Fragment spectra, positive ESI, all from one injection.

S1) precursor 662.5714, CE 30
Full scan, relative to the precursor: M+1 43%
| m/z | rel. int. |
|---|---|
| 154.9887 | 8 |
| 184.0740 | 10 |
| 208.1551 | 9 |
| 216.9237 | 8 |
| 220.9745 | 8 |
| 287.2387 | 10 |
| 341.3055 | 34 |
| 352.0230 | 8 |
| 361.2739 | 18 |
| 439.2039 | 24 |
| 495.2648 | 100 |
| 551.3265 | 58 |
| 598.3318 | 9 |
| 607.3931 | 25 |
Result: The ion is C41H76NO5+. Some main peaks are unassigned, so the spectrum may be mixed. Retention 1008 s.

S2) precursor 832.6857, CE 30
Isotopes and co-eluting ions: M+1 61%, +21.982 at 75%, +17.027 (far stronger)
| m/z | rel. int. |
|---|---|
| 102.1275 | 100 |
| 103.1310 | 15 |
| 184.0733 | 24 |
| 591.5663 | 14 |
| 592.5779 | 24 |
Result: C47H94NO10+; most likely C47H93NO10 as [M+H]+. No structure assigned. A better scan would help confirm this. (p = 0.88). Retention 1009 s.

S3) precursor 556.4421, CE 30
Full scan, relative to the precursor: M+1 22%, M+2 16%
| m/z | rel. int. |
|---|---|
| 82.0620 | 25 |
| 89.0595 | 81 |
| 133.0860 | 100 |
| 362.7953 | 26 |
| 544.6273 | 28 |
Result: Main product ions: 133.0860 C6H13O3+, 89.0595 C4H9O2+. C28H62NO9+; most likely C28H58O9 as [M+NH4]+. No structure assigned. (p = 0.73). Retention 1009 s.
Ranked candidates for C28H58O9 [M+NH4]+: Octaethylene glycol monododecyl ether, CCCCCCCCCCCCOCCOCCOCCOCCOCCOCCOCCOCCO: 0.30; CCCCCCOCCOCCOCCOCCOCCOCCOCCOCCOCCCCCC: 0.05; CCCCCCCOCCOCCOCCOCCOCCOCCOCCOCCOCCCCC: 0.04; none of these: 0.61

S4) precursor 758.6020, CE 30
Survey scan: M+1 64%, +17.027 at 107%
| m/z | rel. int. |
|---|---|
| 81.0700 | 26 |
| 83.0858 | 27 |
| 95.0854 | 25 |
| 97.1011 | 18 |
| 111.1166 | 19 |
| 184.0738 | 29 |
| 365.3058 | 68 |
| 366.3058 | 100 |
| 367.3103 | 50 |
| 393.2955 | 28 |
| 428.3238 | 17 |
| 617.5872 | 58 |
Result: By mass alone: 111.1166 C8H15+, 97.1011 C7H13+, 95.0854 C7H11+, 83.0858 C6H11+, 81.0700 C6H9+. Retention 1010 s.

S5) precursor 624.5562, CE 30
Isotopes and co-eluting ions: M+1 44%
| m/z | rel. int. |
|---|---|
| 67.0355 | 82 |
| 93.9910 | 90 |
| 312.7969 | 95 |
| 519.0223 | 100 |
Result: Ion formula probably C38H74NO5+. A better scan would help confirm this. Some main peaks are unassigned, so the spectrum may be mixed. Retention 1010 s.

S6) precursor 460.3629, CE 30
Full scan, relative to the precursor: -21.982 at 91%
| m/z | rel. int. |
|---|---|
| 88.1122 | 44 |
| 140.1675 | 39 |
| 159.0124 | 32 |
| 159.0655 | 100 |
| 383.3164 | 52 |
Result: Ion formula probably C25H50NO6+. (p = 0.72). Retention 1010 s.

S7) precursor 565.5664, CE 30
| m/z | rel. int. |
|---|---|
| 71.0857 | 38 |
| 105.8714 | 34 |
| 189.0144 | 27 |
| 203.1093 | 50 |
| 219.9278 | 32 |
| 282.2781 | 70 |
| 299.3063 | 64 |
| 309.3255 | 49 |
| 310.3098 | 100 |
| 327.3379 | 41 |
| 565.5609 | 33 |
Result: Fragment formulas: 310.3098 C20H40NO+, 282.2781 C18H36NO+. C36H73N2O2+; most likely C36H72N2O2 as [M+H]+. No structure assigned. (p = 0.75). Retention 1010 s.
Ranked candidates for C36H72N2O2 [M+H]+: N-[2-(hexadecanoylamino)ethyl]octadecanamide, CCCCCCCCCCCCCCCCCC(=O)NCCNC(=O)CCCCCCCCCCCCCCC: 0.43; N-[4-(hexadecanoylamino)butyl]hexadecanamide, CCCCCCCCCCCCCCCC(=O)NCCCCNC(=O)CCCCCCCCCCCCCCC: 0.22; none of these: 0.35

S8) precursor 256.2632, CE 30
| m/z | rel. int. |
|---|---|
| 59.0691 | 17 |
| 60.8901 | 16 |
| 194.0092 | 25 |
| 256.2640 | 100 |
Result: Ion formula probably C16H34NO+. May be an in-source fragment. Retention 1010 s.

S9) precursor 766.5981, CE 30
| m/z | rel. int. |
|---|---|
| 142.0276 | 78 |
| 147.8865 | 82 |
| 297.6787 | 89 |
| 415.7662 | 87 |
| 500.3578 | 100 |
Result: The ion is C48H80NO6+. A better scan would help confirm this. Some main peaks are unassigned, so the spectrum may be mixed. Retention 1010 s.

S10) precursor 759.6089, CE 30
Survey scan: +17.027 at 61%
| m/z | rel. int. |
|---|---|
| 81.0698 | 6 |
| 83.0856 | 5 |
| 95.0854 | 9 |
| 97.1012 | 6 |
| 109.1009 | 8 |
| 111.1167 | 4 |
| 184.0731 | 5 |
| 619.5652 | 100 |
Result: Ion formula probably C43H85NO7P+. The selected precursor is its M+1 isotope peak. (p = 0.74). Retention 1010 s.

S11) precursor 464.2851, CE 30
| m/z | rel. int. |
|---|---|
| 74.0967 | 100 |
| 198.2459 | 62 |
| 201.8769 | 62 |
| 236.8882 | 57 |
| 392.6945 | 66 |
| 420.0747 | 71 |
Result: Ion formula probably C22H42NO9+. Another ion of the same compound would help confirm this. Some main peaks are unassigned, so the spectrum may be mixed. The spectrum may be mixed. Retention 1011 s.

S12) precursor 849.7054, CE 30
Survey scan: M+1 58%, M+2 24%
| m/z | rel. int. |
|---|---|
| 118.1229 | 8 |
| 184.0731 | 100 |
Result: Fragments: 184.0731 C5H15NO4P+, 118.1229 C6H16NO+. Likely the lipid PC 39:0 (C47H94NO8P, [M+NH4]+). (p = 0.75). Retention 1011 s.

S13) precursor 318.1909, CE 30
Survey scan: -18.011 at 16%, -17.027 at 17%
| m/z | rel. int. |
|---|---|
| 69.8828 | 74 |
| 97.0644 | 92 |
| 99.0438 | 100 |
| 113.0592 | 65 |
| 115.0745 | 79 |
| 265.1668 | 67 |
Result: The ion is C15H28NO6+. A better scan would help confirm this. (p = 0.97). Retention 1011 s.

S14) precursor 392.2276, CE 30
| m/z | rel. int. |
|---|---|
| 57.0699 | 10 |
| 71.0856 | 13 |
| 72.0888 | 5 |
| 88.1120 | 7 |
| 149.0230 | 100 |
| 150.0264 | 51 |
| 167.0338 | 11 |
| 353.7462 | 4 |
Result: Ion formula probably C18H34NO8+. The call may need more than this one scan. (p = 0.73) The spectrum may be mixed. Retention 1012 s.

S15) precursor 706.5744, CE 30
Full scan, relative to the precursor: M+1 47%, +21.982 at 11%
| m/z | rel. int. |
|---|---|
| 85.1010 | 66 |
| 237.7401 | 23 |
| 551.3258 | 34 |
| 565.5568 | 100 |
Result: The ion is C39H81NO7P+. Retention 1013 s.

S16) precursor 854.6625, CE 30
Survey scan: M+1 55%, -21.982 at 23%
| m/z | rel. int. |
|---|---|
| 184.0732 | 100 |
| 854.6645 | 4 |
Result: Ion formula probably C49H93NO8P+. Retention 1013 s.

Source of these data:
Organism or sample type: Caenorhabditis elegans
Mass spectrometer: Thermo Orbitrap ID-X Tribrid
Study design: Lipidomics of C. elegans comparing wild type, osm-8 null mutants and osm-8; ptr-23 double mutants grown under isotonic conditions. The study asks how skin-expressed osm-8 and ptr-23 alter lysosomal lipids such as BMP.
Sample metadata: genotype: osm-8(dr170) ptr-23(dr180) double mutant; method: positive mode lipidomics, C18; time: day 1 adult; medium: NGM plates with OP50, 51 mM NaCl; material: whole worms (day 1 adults)
Dataset: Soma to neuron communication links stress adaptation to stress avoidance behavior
